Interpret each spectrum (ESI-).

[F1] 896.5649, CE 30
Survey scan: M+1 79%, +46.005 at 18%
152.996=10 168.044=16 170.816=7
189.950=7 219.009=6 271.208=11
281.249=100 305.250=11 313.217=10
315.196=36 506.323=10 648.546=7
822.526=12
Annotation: Ion C48H83NO12P-, likely [M+CH3COO]- of C46H80NO10P; structure open. Estimated probability 0.74. Elutes at 337 s.
Peaks:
152.996 C3H6O5P-
168.044 C4H11NO4P-
271.208 C19H27O-
281.249 C18H33O2-
313.217 C21H29O2-
315.196 C20H27O3-
Candidates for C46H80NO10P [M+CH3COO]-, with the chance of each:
CCCCCCCCC=CCCCCCCCC(=O)OCC(COP(=O)([O-])OCC[N+](C)(C)C)OC(=O)CCCC=CCC1C=CC(=O)C1C=CC(O)CCCCC, p=14%
CCCCCCC=CCCCCCCCCCC(=O)OC(COC(=O)CCCC=CCC1C=CC(=O)C1C=CC(O)CCCCC)COP(=O)([O-])OCC[N+](C)(C)C, p=7%
other, p=79%

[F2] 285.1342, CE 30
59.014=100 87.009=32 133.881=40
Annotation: Tentative composition C14H21O6-. Estimated probability 0.85. The spectrum may be mixed. Elutes at 337 s.
Peaks:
59.014 C2H3O2-
87.009 C3H3O3-

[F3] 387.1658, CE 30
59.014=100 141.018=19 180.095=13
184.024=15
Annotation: Composition C18H27O9-; not identified further. A better scan would help confirm this. Estimated probability 0.90. The spectrum may be mixed. Elutes at 337 s.
Peaks:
59.014 C2H3O2-
180.095 C14H12-•

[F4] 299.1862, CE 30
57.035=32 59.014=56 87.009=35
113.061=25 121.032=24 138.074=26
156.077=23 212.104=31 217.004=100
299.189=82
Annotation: Unassigned. The spectrum may be mixed. Elutes at 337 s.

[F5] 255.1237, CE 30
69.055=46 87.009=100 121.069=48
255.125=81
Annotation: Composition C13H19O5-; not identified further. A better scan would help confirm this. Estimated probability 0.97. The spectrum may be mixed. Elutes at 337 s.
Peaks:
87.009 C3H3O3-
255.125 C13H19O5- precursor

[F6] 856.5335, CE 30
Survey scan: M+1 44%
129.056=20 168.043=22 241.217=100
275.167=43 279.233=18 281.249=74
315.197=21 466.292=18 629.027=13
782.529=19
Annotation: Tentative composition C45H79NO12P-. Estimated probability 0.61. Elutes at 337 s.
Peaks:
129.056 C6H9O3-
168.043 C4H11NO4P-
241.217 C15H29O2-
275.167 C20H21N-•
279.233 C18H31O2-
281.249 C18H33O2-
315.197 C20H27O3-
466.292 C26H42O7-•

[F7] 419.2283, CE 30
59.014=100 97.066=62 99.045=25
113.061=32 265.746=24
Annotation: Tentative composition C20H35O9-. Estimated probability 0.57. The spectrum may be mixed. Elutes at 338 s.
Peaks:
59.014 C2H3O2-
97.066 C6H9O-
99.045 C5H7O2-
113.061 C6H9O2-

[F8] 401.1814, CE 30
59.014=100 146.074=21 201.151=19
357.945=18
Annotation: Tentative composition C19H29O9-. A better scan would help confirm this. Estimated probability 0.88. The spectrum may be mixed. Elutes at 338 s.
Peaks:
59.014 C2H3O2-
146.074 C10H10O-•

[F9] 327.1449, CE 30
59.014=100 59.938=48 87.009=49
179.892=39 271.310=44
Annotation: Tentative composition C16H23O7-. A better scan would help confirm this. Estimated probability 0.83. The spectrum may be mixed. Elutes at 338 s.
Peaks:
59.014 C2H3O2-
87.009 C3H3O3-

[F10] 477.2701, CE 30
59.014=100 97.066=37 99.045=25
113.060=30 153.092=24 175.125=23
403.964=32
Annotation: Tentative composition C23H41O10-. Another ion of the same compound would help confirm this. Estimated probability 0.72. The spectrum may be mixed. Elutes at 338 s.
Peaks:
59.014 C2H3O2-
97.066 C6H9O-
99.045 C5H7O2-
113.060 C6H9O2-
153.092 C9H13O2-

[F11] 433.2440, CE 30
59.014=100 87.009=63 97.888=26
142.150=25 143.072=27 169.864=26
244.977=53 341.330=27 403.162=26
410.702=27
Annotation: Tentative composition C21H37O9-. A better scan would help confirm this. Much of the strong signal is not assigned to this ion. The spectrum may be mixed. Elutes at 338 s.

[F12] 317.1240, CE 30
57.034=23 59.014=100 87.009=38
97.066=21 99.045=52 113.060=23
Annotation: Tentative composition C14H21O8-. Estimated probability 0.57. The spectrum may be mixed. Elutes at 338 s.
Peaks:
57.034 C3H5O-
59.014 C2H3O2-
87.009 C3H3O3-
97.066 C6H9O-
99.045 C5H7O2-
113.060 C6H9O2-

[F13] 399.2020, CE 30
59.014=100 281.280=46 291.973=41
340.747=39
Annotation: Tentative composition C20H31O8-. The spectrum may be mixed. Elutes at 338 s.

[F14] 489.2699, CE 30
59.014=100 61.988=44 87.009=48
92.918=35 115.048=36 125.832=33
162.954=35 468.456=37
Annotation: Tentative composition C24H41O10-. Another ion of the same compound would help confirm this. Much of the strong signal is not assigned to this ion. The spectrum may be mixed. Elutes at 338 s.

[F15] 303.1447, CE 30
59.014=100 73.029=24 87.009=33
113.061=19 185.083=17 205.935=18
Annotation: Tentative composition C14H23O7-. Estimated probability 0.57. The spectrum may be mixed. Elutes at 338 s.
Peaks:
59.014 C2H3O2-
73.029 C3H5O2-
87.009 C3H3O3-
113.061 C6H9O2-
185.083 C9H13O4-

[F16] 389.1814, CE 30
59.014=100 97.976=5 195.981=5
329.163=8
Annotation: Tentative composition C18H29O9-. Estimated probability 0.90. The spectrum may be mixed. Elutes at 339 s.
Peaks:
59.014 C2H3O2-

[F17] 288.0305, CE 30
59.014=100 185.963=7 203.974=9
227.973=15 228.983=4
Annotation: Formula candidates: C11H12Cl2N3O2-, score 0.64. If right, neutral C11H13Cl2N3O2, [M-H]-. Assuming C11H12Cl2N3O2-: peaks explained: 228.983 C10H7Cl2O2-, 227.973 C8H4Cl2N3O-, 203.974 C6H4Cl2N3O-, 185.963 C6H2Cl2N3-, 59.014 C2H3O2-. The spectrum may be mixed. Elutes at 339 s.

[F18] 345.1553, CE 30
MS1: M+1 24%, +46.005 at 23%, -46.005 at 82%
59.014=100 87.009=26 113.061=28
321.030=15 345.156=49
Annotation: Tentative composition C16H25O8-. Estimated probability 0.82. Elutes at 339 s.
Peaks:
59.014 C2H3O2-
87.009 C3H3O3-
113.061 C6H9O2-
345.156 C16H25O8- precursor

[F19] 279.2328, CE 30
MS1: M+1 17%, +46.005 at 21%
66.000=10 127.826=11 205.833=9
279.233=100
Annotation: Tentative composition C18H31O2-. A better scan would help confirm this. Elutes at 339 s.

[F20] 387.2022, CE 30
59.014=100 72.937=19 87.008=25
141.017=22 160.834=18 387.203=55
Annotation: Tentative composition C19H31O8-. Estimated probability 0.78. The spectrum may be mixed. Elutes at 339 s.
Peaks:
59.014 C2H3O2-
87.008 C3H3O3-
387.203 C19H31O8- precursor

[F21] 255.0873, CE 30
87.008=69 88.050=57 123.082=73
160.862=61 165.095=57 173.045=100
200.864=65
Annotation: Tentative composition C12H15O6-. Estimated probability 0.64. The spectrum may be mixed. Elutes at 339 s.
Peaks:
87.008 C3H3O3-
123.082 C8H11O-
173.045 C7H9O5- (loss of C5H6O)
Candidates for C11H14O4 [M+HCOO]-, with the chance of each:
CC=CC1OC2C(=CC1O)C(=O)OC2C, p=16%
other, p=84%

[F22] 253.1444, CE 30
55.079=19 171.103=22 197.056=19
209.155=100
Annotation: Ion C14H21O4-, likely [M-H]- of C14H22O4; structure open. Estimated probability 0.73. The spectrum may be mixed. Elutes at 339 s.
Peaks:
171.103 C9H15O3- (loss of C5H6O)
209.155 C13H21O2- (loss of CO2)
Candidates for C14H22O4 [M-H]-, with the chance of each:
C=C1C(=O)OC(CCCCCCCC)C1C(=O)O, p=26%
4-methyl-2-octyl-5-oxo-2H-furan-3-carboxylic acid, CCCCCCCCC1OC(=O)C(C)=C1C(=O)O, p=4%
other, p=70%

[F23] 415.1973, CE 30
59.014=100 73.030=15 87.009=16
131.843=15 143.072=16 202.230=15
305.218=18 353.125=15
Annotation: Tentative composition C20H31O9-. Estimated probability 0.71. The spectrum may be mixed. Elutes at 339 s.
Peaks:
59.014 C2H3O2-
73.030 C3H5O2-
87.009 C3H3O3-
143.072 C7H11O3-
353.125 C17H21O8- (loss of C3H10O)

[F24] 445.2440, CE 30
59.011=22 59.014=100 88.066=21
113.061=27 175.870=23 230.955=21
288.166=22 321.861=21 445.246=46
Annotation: Tentative composition C22H37O9-. A better scan would help confirm this. The spectrum may be mixed. Elutes at 339 s.

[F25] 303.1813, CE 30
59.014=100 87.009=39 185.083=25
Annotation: Tentative composition C15H27O6-. Estimated probability 0.62. The spectrum may be mixed. Elutes at 339 s.
Peaks:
59.014 C2H3O2-
87.009 C3H3O3-
185.083 C9H13O4-

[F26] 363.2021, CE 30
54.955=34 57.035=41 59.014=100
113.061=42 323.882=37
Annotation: Tentative composition C17H31O8-. Estimated probability 0.76. The spectrum may be mixed. Elutes at 339 s.
Peaks:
57.035 C3H5O-
59.014 C2H3O2-
113.061 C6H9O2-

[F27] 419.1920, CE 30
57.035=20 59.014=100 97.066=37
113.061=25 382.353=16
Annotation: Composition C19H31O10-; not identified further. A better scan would help confirm this. Estimated probability 0.94. The spectrum may be mixed. Elutes at 339 s.
Peaks:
57.035 C3H5O-
59.014 C2H3O2-
97.066 C6H9O-
113.061 C6H9O2-

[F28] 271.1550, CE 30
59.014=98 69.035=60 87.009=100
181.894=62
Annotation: Tentative composition C14H23O5-. Estimated probability 0.72. The spectrum may be mixed. Elutes at 339 s.
Peaks:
59.014 C2H3O2-
69.035 C4H5O-
87.009 C3H3O3-

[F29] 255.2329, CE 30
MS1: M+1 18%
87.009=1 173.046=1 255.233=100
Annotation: Tentative composition C16H31O2-. A better scan would help confirm this. Elutes at 340 s.

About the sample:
Species: Caenorhabditis elegans
Mass spectrometer: Thermo Orbitrap ID-X Tribrid
Study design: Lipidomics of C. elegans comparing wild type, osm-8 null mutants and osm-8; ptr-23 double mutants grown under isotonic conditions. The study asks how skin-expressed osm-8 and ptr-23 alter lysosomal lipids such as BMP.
Sample: method: negative mode lipidomics, C18; material: whole worms (day 1 adults); time: day 1 adult; genotype: osm-8(dr170) ptr-23(dr180) double mutant; medium: NGM plates with OP50, 51 mM NaCl
Study: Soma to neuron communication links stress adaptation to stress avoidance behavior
